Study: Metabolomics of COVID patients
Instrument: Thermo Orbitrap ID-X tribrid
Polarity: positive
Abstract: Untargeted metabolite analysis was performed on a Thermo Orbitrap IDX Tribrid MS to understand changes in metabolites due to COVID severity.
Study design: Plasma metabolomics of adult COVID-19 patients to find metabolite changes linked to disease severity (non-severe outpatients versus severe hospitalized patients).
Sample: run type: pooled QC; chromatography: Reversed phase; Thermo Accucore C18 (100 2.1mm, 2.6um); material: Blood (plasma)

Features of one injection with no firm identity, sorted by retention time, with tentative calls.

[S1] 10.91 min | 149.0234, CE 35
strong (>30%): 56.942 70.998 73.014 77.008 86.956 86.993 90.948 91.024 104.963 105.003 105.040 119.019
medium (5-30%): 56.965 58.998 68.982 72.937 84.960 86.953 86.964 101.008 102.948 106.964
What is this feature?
No confident formula. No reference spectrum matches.

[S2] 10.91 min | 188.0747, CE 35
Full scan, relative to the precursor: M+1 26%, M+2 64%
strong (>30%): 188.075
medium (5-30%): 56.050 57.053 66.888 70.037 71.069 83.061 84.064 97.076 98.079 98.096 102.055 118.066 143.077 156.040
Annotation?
The ion is C7H11N2O4+. The selected precursor is its M+1 isotope peak.

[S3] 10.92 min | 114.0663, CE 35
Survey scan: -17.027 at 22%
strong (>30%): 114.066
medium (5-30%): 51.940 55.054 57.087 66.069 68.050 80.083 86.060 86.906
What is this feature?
Likely formula C4H7N3O ([M+H]+, ion C4H8N3O+).

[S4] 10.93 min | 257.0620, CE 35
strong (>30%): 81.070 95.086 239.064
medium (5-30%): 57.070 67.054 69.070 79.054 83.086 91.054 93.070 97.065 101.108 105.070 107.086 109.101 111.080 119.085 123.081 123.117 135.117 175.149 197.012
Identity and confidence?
Low-mass fragments fit 119.085 C9H11+, 105.070 C8H9+, 97.065 C6H9O+, 93.070 C7H9+, 91.054 C7H7+, 79.054 C6H7+, 69.070 C5H9+, 67.054 C5H7+, 57.070 C4H9+. No confident formula. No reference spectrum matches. The spectrum may be mixed.

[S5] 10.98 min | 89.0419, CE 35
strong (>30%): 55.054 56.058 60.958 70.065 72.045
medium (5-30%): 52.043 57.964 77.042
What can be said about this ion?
Precursor loses H2S to 55.054. Low-mass fragments fit 55.054 C4H7+. No confident formula. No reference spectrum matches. The spectrum may be mixed.

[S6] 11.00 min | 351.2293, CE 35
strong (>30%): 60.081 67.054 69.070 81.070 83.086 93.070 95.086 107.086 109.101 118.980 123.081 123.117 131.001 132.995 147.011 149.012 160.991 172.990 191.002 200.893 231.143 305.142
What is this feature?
Tentative composition C19H36KO3+. Another ion of the same compound would help confirm this. The spectrum may be mixed.

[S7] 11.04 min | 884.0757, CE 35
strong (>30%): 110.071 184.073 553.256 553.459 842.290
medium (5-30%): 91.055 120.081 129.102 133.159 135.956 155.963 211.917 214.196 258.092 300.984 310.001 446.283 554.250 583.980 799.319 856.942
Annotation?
Low-mass fragments fit 129.102 C6H13N2O+, 120.081 C8H10N+, 110.071 C5H8N3+, 91.055 C7H7+. No confident formula. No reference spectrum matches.

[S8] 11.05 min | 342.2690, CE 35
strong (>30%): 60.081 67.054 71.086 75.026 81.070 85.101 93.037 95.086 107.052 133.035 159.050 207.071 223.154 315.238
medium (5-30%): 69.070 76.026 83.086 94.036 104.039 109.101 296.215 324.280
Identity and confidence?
Low-mass fragments fit 109.101 C8H13+, 95.086 C7H11+, 85.101 C6H13+, 83.086 C6H11+, 81.070 C6H9+, 71.086 C5H11+, 69.070 C5H9+, 67.054 C5H7+, 60.081 C3H10N+. No confident formula. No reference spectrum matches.

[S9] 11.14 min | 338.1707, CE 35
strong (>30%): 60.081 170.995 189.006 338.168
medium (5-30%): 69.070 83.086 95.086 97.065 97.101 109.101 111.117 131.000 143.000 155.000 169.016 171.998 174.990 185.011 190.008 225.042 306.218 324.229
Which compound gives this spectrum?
Low-mass fragments fit 111.117 C8H15+, 109.101 C8H13+, 97.101 C7H13+, 97.065 C6H9O+, 95.086 C7H11+, 83.086 C6H11+, 69.070 C5H9+, 60.081 C3H10N+. No confident formula. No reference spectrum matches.

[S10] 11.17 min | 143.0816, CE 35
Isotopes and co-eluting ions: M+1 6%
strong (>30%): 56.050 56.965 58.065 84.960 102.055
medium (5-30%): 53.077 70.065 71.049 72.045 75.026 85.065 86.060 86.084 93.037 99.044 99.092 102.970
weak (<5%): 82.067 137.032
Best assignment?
The ion is C6H11N2O2+. Confidence 0.96.
Annotated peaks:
102.055: C4H8NO2+ (loss of C2H3N)
99.092: C5H11N2+ (loss of CO2)
99.044: C5H7O2+ (loss of CH4N2)
86.060: C4H8NO+ (loss of C2H3NO)
85.065: C5H9O+ (loss of CH2N2O)
72.045: C3H6NO+ (loss of C3H5NO)
71.049: C4H7O+ (loss of C2H4N2O)
70.065: C4H8N+ (loss of C2H3NO2)
58.065: C3H8N+ (loss of C3H3NO2)
56.050: C3H6N+ (loss of C3H5NO2)

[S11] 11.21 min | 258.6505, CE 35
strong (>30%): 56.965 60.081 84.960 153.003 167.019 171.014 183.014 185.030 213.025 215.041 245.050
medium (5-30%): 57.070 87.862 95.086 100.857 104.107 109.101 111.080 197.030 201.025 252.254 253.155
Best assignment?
Low-mass fragments fit 57.070 C4H9+. No confident formula. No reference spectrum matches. The spectrum may be mixed.

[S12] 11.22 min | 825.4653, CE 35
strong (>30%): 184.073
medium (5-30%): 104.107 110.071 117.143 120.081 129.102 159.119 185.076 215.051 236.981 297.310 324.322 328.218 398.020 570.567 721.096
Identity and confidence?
Low-mass fragments fit 129.102 C6H13N2O+, 120.081 C8H10N+, 110.071 C5H8N3+, 104.107 C5H14NO+. No confident formula. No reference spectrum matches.

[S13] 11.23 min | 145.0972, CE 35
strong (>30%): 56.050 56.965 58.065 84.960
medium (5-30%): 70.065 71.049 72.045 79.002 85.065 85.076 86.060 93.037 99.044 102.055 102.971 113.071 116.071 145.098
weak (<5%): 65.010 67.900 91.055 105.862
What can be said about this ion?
Likely formula C6H12N2O2 ([M+H]+, ion C6H13N2O2+). Much of the strong signal is not assigned to this ion. The spectrum may be mixed.

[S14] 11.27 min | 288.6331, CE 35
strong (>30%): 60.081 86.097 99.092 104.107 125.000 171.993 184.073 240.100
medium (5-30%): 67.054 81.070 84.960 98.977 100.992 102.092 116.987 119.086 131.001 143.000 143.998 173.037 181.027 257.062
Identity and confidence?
Low-mass fragments fit 86.097 C5H12N+, 81.070 C6H9+, 67.054 C5H7+, 60.081 C3H10N+. No confident formula. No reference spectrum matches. The spectrum may be mixed.

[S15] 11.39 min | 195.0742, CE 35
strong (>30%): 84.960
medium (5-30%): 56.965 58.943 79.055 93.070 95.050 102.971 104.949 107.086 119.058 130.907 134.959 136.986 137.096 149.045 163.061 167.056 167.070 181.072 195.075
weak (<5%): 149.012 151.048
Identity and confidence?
The ion is C7H12N2NaO3+. Another ion of the same compound would help confirm this. Much of the strong signal is not assigned to this ion. The spectrum may be mixed.

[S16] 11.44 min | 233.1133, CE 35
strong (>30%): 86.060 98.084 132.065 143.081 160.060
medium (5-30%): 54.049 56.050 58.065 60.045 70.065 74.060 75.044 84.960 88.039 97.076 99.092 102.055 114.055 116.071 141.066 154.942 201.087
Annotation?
Tentative composition C9H17N2O5+. Confidence 0.78.
Annotated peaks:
201.087: C8H13N2O4+ (loss of CH4O)
160.060: C6H10NO4+ (loss of C3H7NO)
143.081: C6H11N2O2+ (loss of C3H6O3)
141.066: C6H9N2O2+ (loss of C3H8O3)
132.065: C5H10NO3+ (loss of C4H7NO2)
116.071: C5H10NO2+ (loss of C4H7NO3)
114.055: C5H8NO2+ (loss of C4H9NO3)
102.055: C4H8NO2+ (loss of C5H9NO3)
99.092: C5H11N2+ (loss of C4H6O5)
97.076: C5H9N2+ (loss of C4H8O5)
88.039: C3H6NO2+ (loss of C6H11NO3)
86.060: C4H8NO+ (loss of C5H9NO4)
75.044: C3H7O2+ (loss of C6H10N2O3)
74.060: C3H8NO+ (loss of C6H9NO4)
70.065: C4H8N+ (loss of C5H9NO5)
60.045: C2H6NO+ (loss of C7H11NO4)
58.065: C3H8N+ (loss of C6H9NO5)
56.050: C3H6N+ (loss of C6H11NO5)

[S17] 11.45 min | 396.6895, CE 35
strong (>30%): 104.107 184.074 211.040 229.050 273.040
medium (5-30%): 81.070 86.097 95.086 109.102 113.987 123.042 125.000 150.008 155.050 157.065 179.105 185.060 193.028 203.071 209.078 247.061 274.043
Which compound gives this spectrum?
Low-mass fragments fit 109.102 C8H13+, 104.107 C5H14NO+, 95.086 C7H11+, 86.097 C5H12N+, 81.070 C6H9+. No confident formula. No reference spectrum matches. The spectrum may be mixed.

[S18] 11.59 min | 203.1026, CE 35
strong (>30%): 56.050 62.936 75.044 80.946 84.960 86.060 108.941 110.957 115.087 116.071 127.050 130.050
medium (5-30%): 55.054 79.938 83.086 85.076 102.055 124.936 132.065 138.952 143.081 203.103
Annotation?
Tentative composition C8H15N2O4+. The call may need more than this one scan. Confidence 0.77.
Annotated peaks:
203.103: precursor
143.081: C6H11N2O2+ (loss of C2H4O2)
132.065: C5H10NO3+ (loss of C3H5NO)
130.050: C5H8NO3+ (loss of C3H7NO)
127.050: C5H7N2O2+ (loss of C3H8O2)
116.071: C5H10NO2+ (loss of C3H5NO2)
115.087: C5H11N2O+ (loss of C3H4O3)
102.055: C4H8NO2+ (loss of C4H7NO2)
86.060: C4H8NO+ (loss of C4H7NO3)
85.076: C4H9N2+ (loss of C4H6O4)
83.086: C6H11+ (loss of C2H4N2O4)
75.044: C3H7O2+ (loss of C5H8N2O2)
56.050: C3H6N+ (loss of C5H9NO4)
55.054: C4H7+ (loss of C4H8N2O4)

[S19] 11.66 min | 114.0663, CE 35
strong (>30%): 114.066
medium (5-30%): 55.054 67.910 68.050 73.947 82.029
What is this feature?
Likely formula C4H7N3O ([M+H]+, ion C4H8N3O+).

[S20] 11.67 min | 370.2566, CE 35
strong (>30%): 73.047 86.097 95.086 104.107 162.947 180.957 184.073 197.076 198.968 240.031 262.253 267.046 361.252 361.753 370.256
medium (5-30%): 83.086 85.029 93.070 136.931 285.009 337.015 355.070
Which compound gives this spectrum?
Low-mass fragments fit 104.107 C5H14NO+, 95.086 C7H11+, 93.070 C7H9+, 86.097 C5H12N+, 85.029 C4H5O2+, 83.086 C6H11+. No confident formula. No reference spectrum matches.

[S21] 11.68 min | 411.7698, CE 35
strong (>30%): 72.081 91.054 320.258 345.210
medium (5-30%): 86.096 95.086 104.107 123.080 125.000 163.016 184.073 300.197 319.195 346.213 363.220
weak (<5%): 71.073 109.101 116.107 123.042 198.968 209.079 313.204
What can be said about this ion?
Low-mass fragments fit 123.080 C8H11O+, 104.107 C5H14NO+, 95.086 C7H11+, 91.054 C7H7+, 86.096 C5H12N+, 72.081 C4H10N+. No confident formula. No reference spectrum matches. The spectrum may be mixed.

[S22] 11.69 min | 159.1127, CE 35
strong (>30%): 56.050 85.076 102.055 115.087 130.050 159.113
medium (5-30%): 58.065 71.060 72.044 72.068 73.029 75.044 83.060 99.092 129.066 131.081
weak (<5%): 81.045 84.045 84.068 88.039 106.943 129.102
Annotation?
Tentative composition C7H15N2O2+. Confidence 0.76. The spectrum may be mixed.
Annotated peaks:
159.113: precursor
131.081: C5H11N2O2+ (loss of C2H4)
129.066: C5H9N2O2+ (loss of C2H6)
115.087: C5H11N2O+ (loss of C2H4O)
102.055: C4H8NO2+ (loss of C3H7N)
99.092: C5H11N2+ (loss of C2H4O2)
85.076: C4H9N2+ (loss of C3H6O2)
83.060: C4H7N2+ (loss of C3H8O2)
75.044: C3H7O2+ (loss of C4H8N2)
73.029: C3H5O2+ (loss of C4H10N2)
72.044: C3H6NO+ (loss of C4H9NO)
71.060: C3H7N2+ (loss of C4H8O2)
58.065: C3H8N+ (loss of C4H7NO2)
56.050: C3H6N+ (loss of C4H9NO2)
